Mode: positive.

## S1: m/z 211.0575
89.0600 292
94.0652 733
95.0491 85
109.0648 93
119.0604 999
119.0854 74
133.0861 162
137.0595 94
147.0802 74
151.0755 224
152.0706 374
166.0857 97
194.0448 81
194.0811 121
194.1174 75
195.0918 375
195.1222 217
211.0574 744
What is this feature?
Small ions: 119.0604 C7H7N2+, 89.0600 C4H9O2+. Elutes at 90 s.

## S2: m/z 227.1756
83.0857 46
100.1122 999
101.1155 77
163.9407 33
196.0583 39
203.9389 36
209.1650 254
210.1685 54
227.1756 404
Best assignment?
Ion C12H23N2O2+, likely [M+H]+ of C12H22N2O2; structure open. (p = 0.81). Elutes at 90 s.
Chance of each structure for C12H22N2O2 [M+H]+: 1,8-diazacyclotetradecane-2,7-dione, O=C1CCCCC(=O)NCCCCCCN1 (0.37) | other (0.63)
Peak formulas, by exact mass: 227.1756 = C12H23N2O2+ (precursor) | 209.1650 = C12H21N2O+ (loss of H2O) | 100.1122 = C6H14N+ | 83.0857 = C6H11+

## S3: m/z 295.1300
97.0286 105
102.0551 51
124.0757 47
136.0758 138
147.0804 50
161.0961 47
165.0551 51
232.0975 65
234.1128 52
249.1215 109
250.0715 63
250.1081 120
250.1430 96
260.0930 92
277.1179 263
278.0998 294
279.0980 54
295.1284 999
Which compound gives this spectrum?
Ion C14H19N2O5+, likely [M+H]+ of C14H18N2O5; structure open. (p = 0.82). Elutes at 90 s.
Peak formulas, by exact mass: 295.1284 = C14H19N2O5+ (precursor) | 279.0980 = C13H15N2O5+ (loss of CH4) | 277.1179 = C14H17N2O4+ (loss of H2O) | 260.0930 = C14H14NO4+ (loss of H2O + NH3) | 250.1081 = C13H16NO4+ (loss of CH3NO) | 250.0715 = C12H12NO5+ (loss of C2H7N) | 234.1128 = C13H16NO3+ (loss of CH3NO2) | 232.0975 = C13H14NO3+ (loss of CH5NO2) | 165.0551 = C9H9O3+ | 161.0961 = C11H13O+ | 147.0804 = C10H11O+ | 136.0758 = C8H10NO+ | 124.0757 = C7H10NO+ | 102.0551 = C4H8NO2+ | 97.0286 = C5H5O2+

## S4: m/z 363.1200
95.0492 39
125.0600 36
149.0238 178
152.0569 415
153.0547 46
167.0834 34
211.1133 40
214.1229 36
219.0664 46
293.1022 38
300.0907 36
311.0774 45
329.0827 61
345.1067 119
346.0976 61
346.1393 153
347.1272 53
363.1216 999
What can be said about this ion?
Small ions: 125.0600 C7H9O2+. Elutes at 91 s.

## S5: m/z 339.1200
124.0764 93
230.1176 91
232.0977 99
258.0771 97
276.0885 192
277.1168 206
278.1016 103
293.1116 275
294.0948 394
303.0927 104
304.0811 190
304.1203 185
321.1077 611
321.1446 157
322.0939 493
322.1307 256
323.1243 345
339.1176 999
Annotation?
Precursor loses NH3 to 322.0939. Small ions: 124.0764 C7H10NO+. Elutes at 91 s.

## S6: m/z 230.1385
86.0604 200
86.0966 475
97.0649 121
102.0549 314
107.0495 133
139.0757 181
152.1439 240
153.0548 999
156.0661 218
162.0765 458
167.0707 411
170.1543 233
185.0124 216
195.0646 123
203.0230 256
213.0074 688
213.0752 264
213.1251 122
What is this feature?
Tentative composition C11H20NO4+. This spectrum alone may not be enough to confirm it. (p = 0.74). Elutes at 91 s.
Peak formulas, by exact mass: 167.0707 = C9H11O3+ (loss of C2H9NO) | 162.0765 = C6H12NO4+ (loss of C5H8) | 156.0661 = C7H10NO3+ (loss of C4H10O) | 153.0548 = C8H9O3+ (loss of C3H11NO) | 152.1439 = C10H18N+ (loss of CH2O4) | 139.0757 = C8H11O2+ (loss of C3H9NO2) | 107.0495 = C7H7O+ | 102.0549 = C4H8NO2+ | 97.0649 = C6H9O+ | 86.0966 = C5H12N+ | 86.0604 = C4H8NO+

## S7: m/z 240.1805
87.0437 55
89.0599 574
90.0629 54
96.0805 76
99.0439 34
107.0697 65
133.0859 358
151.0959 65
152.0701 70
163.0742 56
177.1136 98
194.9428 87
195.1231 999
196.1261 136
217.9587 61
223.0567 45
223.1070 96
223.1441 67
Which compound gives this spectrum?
[M+NH4]+ of C10H22O5, probably 3,6,9,12-Tetraoxatetradecan-1-ol, CCOCCOCCOCCOCCO. Class: Organooxygen compounds. (p = 0.70). Elutes at 92 s.
Chance of each structure for C10H22O5 [M+NH4]+: 3,6,9,12-Tetraoxatetradecan-1-ol, CCOCCOCCOCCOCCO (0.70) | other (0.30)
Peak formulas, by exact mass: 195.1231 = C8H19O5+ (loss of C2H7N) | 151.0959 = C6H15O4+ from *OCCOCCOCCO | 107.0697 = C4H11O3+ from *OCCOCCO | 89.0599 = C4H9O2+ | 87.0437 = C4H7O2+

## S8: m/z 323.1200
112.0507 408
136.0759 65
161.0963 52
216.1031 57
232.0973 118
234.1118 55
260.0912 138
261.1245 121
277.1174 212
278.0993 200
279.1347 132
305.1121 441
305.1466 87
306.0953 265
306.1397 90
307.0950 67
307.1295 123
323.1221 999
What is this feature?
Precursor loses CH3NO to 278.0993. Elutes at 92 s.

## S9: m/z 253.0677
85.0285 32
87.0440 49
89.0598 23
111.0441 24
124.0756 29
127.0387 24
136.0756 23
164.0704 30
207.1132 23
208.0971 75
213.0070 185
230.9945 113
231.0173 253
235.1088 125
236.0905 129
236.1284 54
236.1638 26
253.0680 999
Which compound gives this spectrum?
Tentative composition C10H14NaO6+. Another ion of the same compound would help confirm this. Elutes at 93 s.

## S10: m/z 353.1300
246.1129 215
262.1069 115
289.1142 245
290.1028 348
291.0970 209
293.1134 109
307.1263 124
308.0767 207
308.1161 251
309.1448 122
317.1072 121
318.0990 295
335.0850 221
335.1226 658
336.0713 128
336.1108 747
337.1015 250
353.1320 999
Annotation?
Precursor loses CH2O2 + H2O to 289.1142. Elutes at 94 s.

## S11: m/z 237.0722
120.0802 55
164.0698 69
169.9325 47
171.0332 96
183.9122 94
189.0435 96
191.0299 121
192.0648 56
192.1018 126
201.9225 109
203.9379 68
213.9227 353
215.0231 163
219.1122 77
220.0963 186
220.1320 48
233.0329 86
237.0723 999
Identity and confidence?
Precursor loses C2H6O to 191.0299. Elutes at 94 s.

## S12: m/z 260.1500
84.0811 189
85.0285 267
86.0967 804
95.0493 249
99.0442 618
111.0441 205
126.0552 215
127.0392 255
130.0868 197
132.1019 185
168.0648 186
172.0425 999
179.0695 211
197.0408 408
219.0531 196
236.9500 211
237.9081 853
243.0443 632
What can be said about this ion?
Tentative composition C12H22NO5+. This spectrum alone may not be enough to confirm it. (p = 0.67). Elutes at 95 s.
Peak formulas, by exact mass: 179.0695 = C10H11O3+ (loss of C2H11NO2) | 127.0392 = C6H7O3+ | 111.0441 = C6H7O2+ | 99.0442 = C5H7O2+ | 95.0493 = C6H7O+ | 85.0285 = C4H5O2+

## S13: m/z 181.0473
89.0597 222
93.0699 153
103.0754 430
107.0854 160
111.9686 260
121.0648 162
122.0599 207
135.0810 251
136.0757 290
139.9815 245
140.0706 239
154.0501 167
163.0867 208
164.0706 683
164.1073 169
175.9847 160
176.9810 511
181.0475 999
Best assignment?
Small ions: 89.0597 C4H9O2+. Elutes at 95 s.

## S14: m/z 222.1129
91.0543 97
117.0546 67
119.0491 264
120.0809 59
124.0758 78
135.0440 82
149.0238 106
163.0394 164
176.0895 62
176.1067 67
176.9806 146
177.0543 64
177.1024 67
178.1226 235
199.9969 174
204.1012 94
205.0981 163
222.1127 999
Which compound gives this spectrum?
Ion C12H16NO3+, likely [M+H]+ of C12H15NO3; structure open. (p = 0.86). Elutes at 95 s.
Peak formulas, by exact mass: 222.1127 = C12H16NO3+ (precursor) | 204.1012 = C12H14NO2+ (loss of H2O) | 178.1226 = C11H16NO+ (loss of CO2) | 177.0543 = C10H9O3+ (loss of C2H7N) | 176.1067 = C11H14NO+ (loss of CH2O2) | 163.0394 = C9H7O3+ (loss of C3H9N) | 149.0238 = C8H5O3+ (loss of C4H11N) | 135.0440 = C8H7O2+ (loss of C4H9NO) | 124.0758 = C7H10NO+ (loss of C5H6O2) | 120.0809 = C8H10N+ | 119.0491 = C8H7O+ | 117.0546 = C5H9O3+ | 91.0543 = C7H7+

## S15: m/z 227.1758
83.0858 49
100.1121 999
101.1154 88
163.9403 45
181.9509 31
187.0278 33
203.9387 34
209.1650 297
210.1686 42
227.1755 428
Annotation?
Ion C12H23N2O2+, likely [M+H]+ of C12H22N2O2; structure open. (p = 0.81). Elutes at 96 s.
Chance of each structure for C12H22N2O2 [M+H]+: 1,8-diazacyclotetradecane-2,7-dione, O=C1CCCCC(=O)NCCCCCCN1 (0.37) | other (0.63)
Peak formulas, by exact mass: 227.1755 = C12H23N2O2+ (precursor) | 209.1650 = C12H21N2O+ (loss of H2O) | 100.1121 = C6H14N+ | 83.0858 = C6H11+

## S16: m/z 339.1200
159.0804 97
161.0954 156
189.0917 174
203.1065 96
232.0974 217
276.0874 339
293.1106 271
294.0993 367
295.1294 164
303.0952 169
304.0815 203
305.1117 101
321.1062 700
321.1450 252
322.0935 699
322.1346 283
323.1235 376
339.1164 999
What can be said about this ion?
Precursor loses NH3 to 322.0935, CO2 to 295.1294, CH3NO to 294.0993. Elutes at 97 s.

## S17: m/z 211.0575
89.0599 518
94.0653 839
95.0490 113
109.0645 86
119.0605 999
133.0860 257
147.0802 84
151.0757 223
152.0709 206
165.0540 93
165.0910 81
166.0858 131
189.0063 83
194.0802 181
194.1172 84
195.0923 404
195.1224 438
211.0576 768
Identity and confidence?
Small ions: 119.0605 C7H7N2+, 89.0599 C4H9O2+. Elutes at 97 s.

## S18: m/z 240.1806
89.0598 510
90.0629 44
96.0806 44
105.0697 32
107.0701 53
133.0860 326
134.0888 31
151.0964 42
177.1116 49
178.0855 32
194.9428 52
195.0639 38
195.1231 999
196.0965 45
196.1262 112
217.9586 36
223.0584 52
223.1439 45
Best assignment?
[M+NH4]+ of C10H22O5, probably 3,6,9,12-Tetraoxatetradecan-1-ol, CCOCCOCCOCCOCCO. Class: Organooxygen compounds. (p = 0.71). Elutes at 97 s.
Chance of each structure for C10H22O5 [M+NH4]+: 3,6,9,12-Tetraoxatetradecan-1-ol, CCOCCOCCOCCOCCO (0.71) | other (0.29)
Peak formulas, by exact mass: 195.1231 = C8H19O5+ (loss of C2H7N) | 177.1116 = C8H17O4+ (loss of C2H9NO) | 151.0964 = C6H15O4+ from *OCCOCCOCCO | 107.0701 = C4H11O3+ from *OCCOCCO | 89.0598 = C4H9O2+

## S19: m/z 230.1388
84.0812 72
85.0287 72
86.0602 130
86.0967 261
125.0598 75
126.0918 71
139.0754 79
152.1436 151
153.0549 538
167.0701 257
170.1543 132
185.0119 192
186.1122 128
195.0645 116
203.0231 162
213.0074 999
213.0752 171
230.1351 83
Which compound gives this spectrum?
Ion formula C11H20NO4+; adduct and structure open. A better scan would help confirm this. Elutes at 98 s.

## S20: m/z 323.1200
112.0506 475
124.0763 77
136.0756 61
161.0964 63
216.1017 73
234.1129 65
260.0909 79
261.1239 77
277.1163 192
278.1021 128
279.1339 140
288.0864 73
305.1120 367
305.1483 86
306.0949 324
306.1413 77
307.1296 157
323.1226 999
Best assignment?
Precursor loses NH3 to 306.0949. Small ions: 124.0763 C7H10NO+. Elutes at 98 s.

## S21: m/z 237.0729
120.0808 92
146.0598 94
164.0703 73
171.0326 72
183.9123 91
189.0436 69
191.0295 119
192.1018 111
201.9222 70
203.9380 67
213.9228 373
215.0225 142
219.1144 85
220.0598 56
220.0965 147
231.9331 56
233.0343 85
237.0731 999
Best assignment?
Unassigned. Elutes at 100 s.

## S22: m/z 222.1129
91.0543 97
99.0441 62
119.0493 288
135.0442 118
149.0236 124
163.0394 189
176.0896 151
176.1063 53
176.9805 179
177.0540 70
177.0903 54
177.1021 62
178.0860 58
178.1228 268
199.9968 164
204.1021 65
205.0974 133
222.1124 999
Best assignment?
Ion C12H16NO3+, likely [M+H]+ of C12H15NO3; structure open. (p = 0.81). Elutes at 101 s.
Peak formulas, by exact mass: 222.1124 = C12H16NO3+ (precursor) | 204.1021 = C12H14NO2+ (loss of H2O) | 178.1228 = C11H16NO+ (loss of CO2) | 178.0860 = C10H12NO2+ (loss of C2H4O) | 177.0540 = C10H9O3+ (loss of C2H7N) | 176.1063 = C11H14NO+ (loss of CH2O2) | 163.0394 = C9H7O3+ (loss of C3H9N) | 149.0236 = C8H5O3+ (loss of C4H11N) | 135.0442 = C8H7O2+ (loss of C4H9NO) | 119.0493 = C8H7O+ | 99.0441 = C5H7O2+ | 91.0543 = C7H7+

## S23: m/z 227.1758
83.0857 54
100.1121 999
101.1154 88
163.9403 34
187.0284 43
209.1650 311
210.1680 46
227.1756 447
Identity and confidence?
Ion C12H23N2O2+, likely [M+H]+ of C12H22N2O2; structure open. (p = 0.81). Elutes at 102 s.
Chance of each structure for C12H22N2O2 [M+H]+: 1,8-diazacyclotetradecane-2,7-dione, O=C1CCCCC(=O)NCCCCCCN1 (0.37) | other (0.63)
Peak formulas, by exact mass: 227.1756 = C12H23N2O2+ (precursor) | 209.1650 = C12H21N2O+ (loss of H2O) | 100.1121 = C6H14N+ | 83.0857 = C6H11+

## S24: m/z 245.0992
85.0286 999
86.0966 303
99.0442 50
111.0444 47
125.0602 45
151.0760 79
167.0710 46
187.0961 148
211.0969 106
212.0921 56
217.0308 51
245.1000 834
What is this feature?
Small ions: 86.0966 C5H12N+. Elutes at 102 s.

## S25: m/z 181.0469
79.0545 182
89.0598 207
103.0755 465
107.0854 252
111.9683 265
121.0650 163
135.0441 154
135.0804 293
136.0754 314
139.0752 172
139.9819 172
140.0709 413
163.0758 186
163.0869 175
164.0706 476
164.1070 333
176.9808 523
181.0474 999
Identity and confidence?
Small ions: 89.0598 C4H9O2+, 79.0545 C6H7+. Elutes at 102 s.

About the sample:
Source given for the study: environmental samples
Acquired on: Q Exactive
Preparation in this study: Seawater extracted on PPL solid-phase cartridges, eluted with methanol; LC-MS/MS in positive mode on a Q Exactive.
Method: positive mode
Material: seawater dissolved organic matter
Extract: PPL solid-phase extraction
Study: Marine DOM Hawaii K-Bay Survey
Tags: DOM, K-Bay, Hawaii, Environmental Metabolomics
